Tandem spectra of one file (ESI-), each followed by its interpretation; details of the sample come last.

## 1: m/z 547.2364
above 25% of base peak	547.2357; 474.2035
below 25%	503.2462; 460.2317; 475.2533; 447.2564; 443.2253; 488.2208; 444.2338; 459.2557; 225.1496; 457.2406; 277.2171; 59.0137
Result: Precursor loses CO2 to 503.2462. Small ions: 59.0137 C2H3O2-. No confident formula. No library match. Energy setting: 27.5.

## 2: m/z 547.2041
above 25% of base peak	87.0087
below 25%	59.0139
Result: Fragment formulas: 87.0087 C3H3O3-, 59.0139 C2H3O2-. Ion formula probably C24H35O14-. Energy setting: 27.5.
Chance of each structure for C23H34O12 [M+HCOO]-: C=CCc1cc(OC)c(OC2OC(COC3OC(C)C(O)C(O)C3O)C(O)C(O)C2O)c(OC)c1, p=14%; something else, p=86%

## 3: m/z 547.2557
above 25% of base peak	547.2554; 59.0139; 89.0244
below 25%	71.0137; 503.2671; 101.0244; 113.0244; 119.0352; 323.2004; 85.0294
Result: Precursor loses CO2 to 503.2671. Ranked ion formulas (unconfirmed): C29H39O10- (score 0.89, explains 85%). Under C29H39O10-: fragments: 503.2671 C28H39O8-, 113.0244 C5H5O3-, 101.0244 C4H5O3-, 89.0244 C3H5O3-, 71.0137 C3H3O2-, 59.0139 C2H3O2-. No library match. Energy setting: 27.5.

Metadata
Study organism: Coptis chinensis
Instrument: Q Exactive
Data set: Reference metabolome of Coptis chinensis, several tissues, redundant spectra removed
